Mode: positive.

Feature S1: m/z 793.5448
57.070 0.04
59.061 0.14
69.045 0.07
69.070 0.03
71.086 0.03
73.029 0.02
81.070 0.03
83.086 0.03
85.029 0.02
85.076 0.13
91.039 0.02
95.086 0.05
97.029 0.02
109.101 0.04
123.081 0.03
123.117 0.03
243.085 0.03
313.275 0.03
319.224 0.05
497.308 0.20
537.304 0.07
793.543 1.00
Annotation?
Low-mass fragments fit 109.101 C8H13+, 97.029 C5H5O2+, 95.086 C7H11+, 91.039 C3H7O3+, 85.076 C4H9N2+, 85.029 C4H5O2+, 83.086 C6H11+, 81.070 C6H9+, 73.029 C3H5O2+, 71.086 C5H11+, 69.070 C5H9+, 69.045 C3H5N2+, 59.061 C2H7N2+, 57.070 C4H9+. tR 11.2 min.

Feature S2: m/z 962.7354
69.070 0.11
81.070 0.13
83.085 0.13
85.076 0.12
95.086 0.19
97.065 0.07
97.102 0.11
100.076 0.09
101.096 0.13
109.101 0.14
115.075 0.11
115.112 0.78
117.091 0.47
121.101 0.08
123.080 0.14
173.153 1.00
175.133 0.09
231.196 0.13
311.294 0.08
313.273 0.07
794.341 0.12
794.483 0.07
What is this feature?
Low-mass fragments fit 173.153 C10H21O2+, 117.091 C6H13O2+, 115.112 C7H15O+, 115.075 C6H11O2+, 109.101 C8H13+, 101.096 C6H13O+, 100.076 C5H10NO+, 97.102 C7H13+, 97.065 C6H9O+, 95.086 C7H11+, 85.076 C4H9N2+, 83.085 C6H11+, 81.070 C6H9+, 69.070 C5H9+. tR 11.1 min.

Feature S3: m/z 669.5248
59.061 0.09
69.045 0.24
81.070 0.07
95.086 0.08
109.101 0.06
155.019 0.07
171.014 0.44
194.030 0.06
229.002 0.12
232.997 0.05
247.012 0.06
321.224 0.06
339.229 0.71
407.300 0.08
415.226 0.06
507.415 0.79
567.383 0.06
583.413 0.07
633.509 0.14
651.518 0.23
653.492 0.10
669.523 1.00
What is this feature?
Low-mass fragments fit 109.101 C8H13+, 95.086 C7H11+, 81.070 C6H9+, 69.045 C3H5N2+, 59.061 C2H7N2+. tR 11.3 min.

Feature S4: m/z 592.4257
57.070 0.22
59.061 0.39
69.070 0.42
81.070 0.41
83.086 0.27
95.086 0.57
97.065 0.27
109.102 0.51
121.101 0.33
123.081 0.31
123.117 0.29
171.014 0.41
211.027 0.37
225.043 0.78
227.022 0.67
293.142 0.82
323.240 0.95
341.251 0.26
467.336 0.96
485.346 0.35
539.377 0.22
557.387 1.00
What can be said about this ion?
Low-mass fragments fit 109.102 C8H13+, 97.065 C6H9O+, 95.086 C7H11+, 83.086 C6H11+, 81.070 C6H9+, 69.070 C5H9+, 59.061 C2H7N2+, 57.070 C4H9+. tR 11.4 min.

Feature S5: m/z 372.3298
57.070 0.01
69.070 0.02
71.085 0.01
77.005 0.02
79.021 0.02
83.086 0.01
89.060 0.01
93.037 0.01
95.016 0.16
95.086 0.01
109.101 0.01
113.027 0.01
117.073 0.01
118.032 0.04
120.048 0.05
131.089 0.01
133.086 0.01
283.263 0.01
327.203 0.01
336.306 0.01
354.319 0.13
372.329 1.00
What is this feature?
Losses from the precursor: H2O to 354.319. Low-mass fragments fit 109.101 C8H13+, 95.086 C7H11+, 89.060 C4H9O2+, 83.086 C6H11+, 71.085 C5H11+, 69.070 C5H9+, 57.070 C4H9+. tR 11.1 min.

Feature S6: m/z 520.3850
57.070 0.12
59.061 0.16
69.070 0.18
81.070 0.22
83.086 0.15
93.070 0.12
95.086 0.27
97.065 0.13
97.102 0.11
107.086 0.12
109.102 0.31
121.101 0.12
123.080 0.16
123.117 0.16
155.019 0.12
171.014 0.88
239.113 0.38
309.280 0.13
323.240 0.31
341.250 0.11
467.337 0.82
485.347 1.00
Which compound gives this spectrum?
Low-mass fragments fit 109.102 C8H13+, 107.086 C8H11+, 97.102 C7H13+, 97.065 C6H9O+, 95.086 C7H11+, 93.070 C7H9+, 83.086 C6H11+, 81.070 C6H9+, 69.070 C5H9+, 59.061 C2H7N2+, 57.070 C4H9+. tR 11.2 min.

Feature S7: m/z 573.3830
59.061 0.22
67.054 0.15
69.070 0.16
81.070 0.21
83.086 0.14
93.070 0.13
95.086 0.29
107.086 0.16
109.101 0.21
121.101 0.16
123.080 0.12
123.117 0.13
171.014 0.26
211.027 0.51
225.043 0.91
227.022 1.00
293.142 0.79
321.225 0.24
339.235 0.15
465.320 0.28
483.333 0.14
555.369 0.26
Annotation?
Low-mass fragments fit 109.101 C8H13+, 107.086 C8H11+, 95.086 C7H11+, 93.070 C7H9+, 83.086 C6H11+, 81.070 C6H9+, 69.070 C5H9+, 67.054 C5H7+, 59.061 C2H7N2+. tR 11.2 min.

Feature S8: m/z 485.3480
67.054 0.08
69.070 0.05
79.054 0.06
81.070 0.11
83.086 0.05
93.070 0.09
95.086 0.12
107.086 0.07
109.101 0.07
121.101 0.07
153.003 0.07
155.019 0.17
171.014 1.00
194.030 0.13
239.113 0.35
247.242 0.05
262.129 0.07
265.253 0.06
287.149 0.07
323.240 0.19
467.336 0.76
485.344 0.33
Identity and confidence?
Low-mass fragments fit 109.101 C8H13+, 107.086 C8H11+, 95.086 C7H11+, 93.070 C7H9+, 81.070 C6H9+, 79.054 C6H7+, 69.070 C5H9+, 67.054 C5H7+. tR 11.1 min.

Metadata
MS platform: Q Exactive
Method: positive mode, Q Exactive, MS2 DDA
Run type: pooled QC
Data set: DOM LCMS Interlab Ring Trial - Lab 2
Keywords: Interlab DOM LCMS ring trial
MassIVE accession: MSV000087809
